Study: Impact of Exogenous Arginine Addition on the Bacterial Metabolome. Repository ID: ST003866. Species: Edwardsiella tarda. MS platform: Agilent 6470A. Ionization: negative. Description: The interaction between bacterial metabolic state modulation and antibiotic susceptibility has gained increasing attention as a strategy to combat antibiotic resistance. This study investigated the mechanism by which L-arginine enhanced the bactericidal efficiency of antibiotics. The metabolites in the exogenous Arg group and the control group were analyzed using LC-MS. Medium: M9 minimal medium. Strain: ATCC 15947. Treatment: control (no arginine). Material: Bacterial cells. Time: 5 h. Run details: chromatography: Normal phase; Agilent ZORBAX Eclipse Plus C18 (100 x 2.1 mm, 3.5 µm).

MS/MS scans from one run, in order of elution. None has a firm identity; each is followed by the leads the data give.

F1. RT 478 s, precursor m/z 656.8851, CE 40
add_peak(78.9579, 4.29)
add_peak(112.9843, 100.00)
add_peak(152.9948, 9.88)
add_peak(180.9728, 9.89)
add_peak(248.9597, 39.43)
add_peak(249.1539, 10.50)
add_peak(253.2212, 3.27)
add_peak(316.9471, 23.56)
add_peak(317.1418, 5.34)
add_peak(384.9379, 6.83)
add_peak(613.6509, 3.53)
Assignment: Reads as inorganic or metal-containing ion. Estimated probability 0.80.

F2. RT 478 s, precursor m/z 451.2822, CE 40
add_peak(78.9577, 14.11) = O3P-
add_peak(110.9748, 6.96)
add_peak(110.9832, 6.76)
add_peak(140.9956, 4.64) = C2H6O5P-
add_peak(146.1238, 4.10)
add_peak(167.0104, 12.61) = C4H8O5P-
add_peak(178.9476, 6.15)
add_peak(185.0199, 4.27) = C4H10O6P-
add_peak(201.0631, 3.74)
add_peak(219.1313, 26.78)
add_peak(259.9252, 3.44)
add_peak(283.2273, 17.94) = C17H31O3-
add_peak(283.2630, 100.00) = C18H35O2-
add_peak(390.9901, 4.96)
add_peak(451.2872, 29.49)
Assignment: [M-H]- of C22H45O7P; a weak lead is CCCCCCCCCCCCCCCCCC(=O)OCC(O)COP(=O)(O)OC or something close to it. Class: Glycerophospholipids. Estimated probability 0.68. The spectrum may be mixed.
Chance of each structure for C22H45O7P [M-H]-: CCCCCCCCCCCCCCCCCC(=O)OCC(O)COP(=O)(O)OC (0.68) | CCCCCCCCCCCCCCCCCC(=O)OC(CO)COP(=O)(O)OC (in silico) (0.03) | something else (0.29)

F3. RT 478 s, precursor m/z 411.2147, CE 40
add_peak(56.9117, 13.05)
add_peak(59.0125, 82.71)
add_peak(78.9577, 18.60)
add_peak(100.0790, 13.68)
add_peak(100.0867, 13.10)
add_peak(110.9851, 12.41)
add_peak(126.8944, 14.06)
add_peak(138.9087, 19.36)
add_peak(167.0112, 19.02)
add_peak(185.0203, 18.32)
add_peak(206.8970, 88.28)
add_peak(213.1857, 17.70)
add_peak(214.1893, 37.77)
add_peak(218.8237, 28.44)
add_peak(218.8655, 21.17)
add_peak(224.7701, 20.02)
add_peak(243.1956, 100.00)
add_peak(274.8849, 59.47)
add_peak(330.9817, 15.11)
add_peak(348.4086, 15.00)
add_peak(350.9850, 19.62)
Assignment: Formula: undetermined. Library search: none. The spectrum may be mixed.

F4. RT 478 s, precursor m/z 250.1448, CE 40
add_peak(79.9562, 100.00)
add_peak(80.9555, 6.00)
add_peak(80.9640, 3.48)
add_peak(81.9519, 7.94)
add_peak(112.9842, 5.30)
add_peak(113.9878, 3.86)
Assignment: Reads as inorganic or metal-containing ion. Estimated probability 0.80. The spectrum may be mixed.

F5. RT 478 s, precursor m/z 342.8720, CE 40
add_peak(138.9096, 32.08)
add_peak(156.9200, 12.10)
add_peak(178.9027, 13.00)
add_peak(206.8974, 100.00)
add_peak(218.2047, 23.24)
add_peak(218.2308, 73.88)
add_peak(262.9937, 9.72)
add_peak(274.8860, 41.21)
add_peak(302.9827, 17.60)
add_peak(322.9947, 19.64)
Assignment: Reads as inorganic or metal-containing ion. Estimated probability 0.80. The spectrum may be mixed.

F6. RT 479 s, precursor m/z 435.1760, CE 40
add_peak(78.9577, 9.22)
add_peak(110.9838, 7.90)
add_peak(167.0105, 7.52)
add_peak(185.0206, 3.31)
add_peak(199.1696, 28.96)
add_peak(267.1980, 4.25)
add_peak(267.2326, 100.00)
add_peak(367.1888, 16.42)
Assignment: Ion formula probably C17H33NaO9P-. Another ion of the same compound would help confirm this. The spectrum may be mixed.

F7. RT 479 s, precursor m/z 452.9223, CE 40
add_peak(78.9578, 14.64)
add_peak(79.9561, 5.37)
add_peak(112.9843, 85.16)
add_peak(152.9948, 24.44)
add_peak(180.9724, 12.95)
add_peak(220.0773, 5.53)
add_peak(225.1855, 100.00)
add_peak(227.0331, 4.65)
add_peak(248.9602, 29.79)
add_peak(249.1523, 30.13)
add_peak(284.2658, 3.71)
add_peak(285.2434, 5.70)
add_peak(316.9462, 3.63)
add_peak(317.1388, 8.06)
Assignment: Probably not a sample metabolite as such: salt cluster ion, C7H7O14Na6-. Estimated probability 0.90. The spectrum may be mixed.

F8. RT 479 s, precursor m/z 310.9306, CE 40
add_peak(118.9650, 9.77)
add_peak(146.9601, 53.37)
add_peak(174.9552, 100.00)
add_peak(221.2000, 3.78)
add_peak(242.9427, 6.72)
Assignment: Reads as inorganic or metal-containing ion. Estimated probability 0.80.

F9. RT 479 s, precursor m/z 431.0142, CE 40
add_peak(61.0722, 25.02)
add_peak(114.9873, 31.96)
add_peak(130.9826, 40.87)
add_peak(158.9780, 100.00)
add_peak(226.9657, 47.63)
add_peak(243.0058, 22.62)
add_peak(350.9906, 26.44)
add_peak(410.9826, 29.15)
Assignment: Reads as inorganic or metal-containing ion. Estimated probability 0.65. The spectrum may be mixed.

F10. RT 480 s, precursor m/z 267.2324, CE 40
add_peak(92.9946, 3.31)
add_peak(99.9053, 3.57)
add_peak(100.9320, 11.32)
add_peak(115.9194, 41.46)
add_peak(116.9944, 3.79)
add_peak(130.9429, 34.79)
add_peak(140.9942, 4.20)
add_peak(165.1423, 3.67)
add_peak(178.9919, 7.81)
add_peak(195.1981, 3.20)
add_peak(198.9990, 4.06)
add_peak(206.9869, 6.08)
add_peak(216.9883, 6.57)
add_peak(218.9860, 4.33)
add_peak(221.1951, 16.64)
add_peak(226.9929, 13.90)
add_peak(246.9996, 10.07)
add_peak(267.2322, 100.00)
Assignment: Ion formula C17H31O2-; adduct and structure open. May be an in-source fragment. The spectrum may be mixed.

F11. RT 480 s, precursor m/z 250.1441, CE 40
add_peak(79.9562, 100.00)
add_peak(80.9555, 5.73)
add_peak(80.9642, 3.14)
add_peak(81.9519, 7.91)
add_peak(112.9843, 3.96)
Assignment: Reads as inorganic or metal-containing ion. Estimated probability 0.80. The spectrum may be mixed.

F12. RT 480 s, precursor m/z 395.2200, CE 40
add_peak(78.9575, 6.43) = O3P-
add_peak(102.9476, 17.90)
add_peak(108.1048, 3.87)
add_peak(110.9836, 5.98) = CH4O4P-
add_peak(146.9373, 14.23)
add_peak(167.0112, 6.45) = C4H8O5P-
add_peak(190.0700, 4.30)
add_peak(190.9277, 16.88)
add_peak(199.1718, 5.47)
add_peak(227.2011, 100.00) = C14H27O2-
add_peak(231.0243, 4.19)
add_peak(249.1527, 6.26)
add_peak(278.9887, 4.45)
add_peak(354.9977, 5.85)
add_peak(374.9958, 3.95)
add_peak(395.2210, 16.83) = precursor
Assignment: Likely formula C18H37O7P ([M-H]-, ion C18H36O7P-). Class: Glycerophospholipids. This scan alone may not settle the call. Estimated probability 0.89. The spectrum may be mixed.
Chance of each structure for C18H37O7P [M-H]-: (2-methoxy-3-phosphonooxypropyl) tetradecanoate, CCCCCCCCCCCCCC(=O)OCC(COP(=O)(O)O)OC (0.07) | CCCCCCCCCCCCCC(=O)OCC(O)COP(=O)(O)OC (in silico) (0.04) | something else (0.89)

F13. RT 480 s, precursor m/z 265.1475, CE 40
add_peak(61.9871, 3.52)
add_peak(79.9560, 3.34)
add_peak(96.9588, 86.28) = HO4S-
add_peak(112.9841, 8.45)
add_peak(115.9195, 5.47)
add_peak(176.9946, 2.89)
add_peak(178.9913, 10.28)
add_peak(197.0016, 3.89)
add_peak(216.9880, 11.21)
add_peak(218.8099, 24.60)
add_peak(224.9958, 4.86)
add_peak(244.9815, 14.62)
add_peak(250.9250, 2.86)
add_peak(265.1480, 100.00) = precursor
Assignment: [M-H]- of C12H26O4S; probably Dodecyl sulfate, CCCCCCCCCCCCOS(=O)(=O)O or a near isomer. Estimated probability 0.86. The spectrum may be mixed.
Chance of each structure for C12H26O4S [M-H]-: Dodecyl sulfate, CCCCCCCCCCCCOS(=O)(=O)O (0.86) | something else (0.14)

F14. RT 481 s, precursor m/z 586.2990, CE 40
add_peak(78.9578, 16.80) = O3P-
add_peak(121.9998, 4.91) = C2H5NO3P-
add_peak(152.9946, 18.69) = C3H6O5P-
add_peak(196.0368, 10.30) = C5H11NO5P-
add_peak(217.7677, 4.31)
add_peak(227.2012, 100.00) = C14H27O2-
add_peak(268.0596, 5.16)
add_peak(424.2466, 30.42) = C19H39NO7P-
add_peak(586.3004, 31.45) = precursor
Assignment: Ion formula probably C25H49NO12P-. Class: Glycerophospholipids. Estimated probability 0.62.
Chance of each structure for C25H50NO12P [M-H]-: CCCCCCCCCCCCCC(=O)OCC(O)COP(=O)(O)OCCNCC1(O)OCC(O)C(O)C1O (in silico) (0.10) | something else (0.90)

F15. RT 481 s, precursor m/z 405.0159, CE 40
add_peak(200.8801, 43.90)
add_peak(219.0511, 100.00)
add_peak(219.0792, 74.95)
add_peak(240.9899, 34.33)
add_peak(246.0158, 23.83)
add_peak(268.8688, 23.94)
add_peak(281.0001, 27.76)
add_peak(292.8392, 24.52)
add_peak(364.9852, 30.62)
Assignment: Reads as inorganic or metal-containing ion. This scan alone may not settle the call. Estimated probability 0.78.

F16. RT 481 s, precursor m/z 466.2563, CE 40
add_peak(59.0126, 40.87) = C2H3O2-
add_peak(78.9579, 28.27) = O3P-
add_peak(196.0368, 17.16) = C5H11NO5P-
add_peak(203.7619, 7.28)
add_peak(214.0475, 12.13) = C5H13NO6P-
add_peak(269.2116, 100.00) = C16H29O3-
add_peak(332.3554, 8.62)
add_peak(353.3260, 8.35)
add_peak(466.2545, 49.22) = precursor
Assignment: Tentatively the lipid PE 16:0 (C21H42NO8P, [M-H]-). Estimated probability 0.94.

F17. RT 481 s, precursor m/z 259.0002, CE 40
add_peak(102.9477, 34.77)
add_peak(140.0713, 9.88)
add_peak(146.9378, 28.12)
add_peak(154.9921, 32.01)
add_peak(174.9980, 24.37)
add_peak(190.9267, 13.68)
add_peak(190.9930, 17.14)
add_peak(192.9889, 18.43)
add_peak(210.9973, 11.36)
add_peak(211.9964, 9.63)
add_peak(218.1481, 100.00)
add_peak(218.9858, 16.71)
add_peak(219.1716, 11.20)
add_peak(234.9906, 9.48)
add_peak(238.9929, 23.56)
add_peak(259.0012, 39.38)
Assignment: Probably not a sample metabolite as such: copper adduct ion, CuC6H11N3O3Na-. Estimated probability 0.67.

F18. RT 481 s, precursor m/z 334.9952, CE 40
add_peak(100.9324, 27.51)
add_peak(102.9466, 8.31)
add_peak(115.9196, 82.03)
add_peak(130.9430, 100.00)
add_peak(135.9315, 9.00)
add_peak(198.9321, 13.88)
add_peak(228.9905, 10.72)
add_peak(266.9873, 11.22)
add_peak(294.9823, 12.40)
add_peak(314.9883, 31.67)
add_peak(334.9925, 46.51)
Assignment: Reads as inorganic or metal-containing ion. Estimated probability 0.80. The spectrum may be mixed.

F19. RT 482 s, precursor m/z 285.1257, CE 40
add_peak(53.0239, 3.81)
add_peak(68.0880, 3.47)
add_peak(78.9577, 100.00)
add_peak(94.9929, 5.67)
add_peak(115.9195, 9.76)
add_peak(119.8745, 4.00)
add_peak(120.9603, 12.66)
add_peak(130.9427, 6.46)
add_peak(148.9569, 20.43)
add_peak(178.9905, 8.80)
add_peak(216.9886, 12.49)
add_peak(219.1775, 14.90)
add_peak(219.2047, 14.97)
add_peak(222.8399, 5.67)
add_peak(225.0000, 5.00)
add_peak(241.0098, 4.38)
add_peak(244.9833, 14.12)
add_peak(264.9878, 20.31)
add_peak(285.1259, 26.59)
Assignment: Ion formula probably C14H22O4P-. The spectrum may be mixed.

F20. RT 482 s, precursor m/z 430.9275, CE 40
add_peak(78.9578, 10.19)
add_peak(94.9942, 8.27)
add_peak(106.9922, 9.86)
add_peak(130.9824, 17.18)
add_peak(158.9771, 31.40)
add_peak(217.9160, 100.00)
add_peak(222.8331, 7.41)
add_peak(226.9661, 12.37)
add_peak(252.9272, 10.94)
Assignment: Reads as inorganic or metal-containing ion. Estimated probability 0.65. The spectrum may be mixed.

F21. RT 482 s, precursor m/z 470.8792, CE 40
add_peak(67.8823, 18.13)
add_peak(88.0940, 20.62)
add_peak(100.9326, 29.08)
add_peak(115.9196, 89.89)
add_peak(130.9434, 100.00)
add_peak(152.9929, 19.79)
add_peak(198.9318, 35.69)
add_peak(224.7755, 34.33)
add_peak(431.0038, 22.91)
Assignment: Reads as inorganic or metal-containing ion. Estimated probability 0.80. The spectrum may be mixed.

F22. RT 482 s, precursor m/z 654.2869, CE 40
add_peak(78.9577, 87.06) = O3P-
add_peak(152.9948, 100.00)
add_peak(192.9876, 23.79)
add_peak(208.0364, 17.59)
add_peak(218.2606, 64.99)
add_peak(227.2007, 37.06) = C14H27O2-
add_peak(272.0301, 12.98)
add_peak(290.0405, 20.83)
add_peak(358.0334, 11.83)
add_peak(500.2390, 23.11)
add_peak(518.2468, 59.77)
add_peak(538.6641, 12.13)
Assignment: Ion formula probably C26H48F3NO12P-. Another ion of the same compound would help confirm this. Estimated probability 0.72.
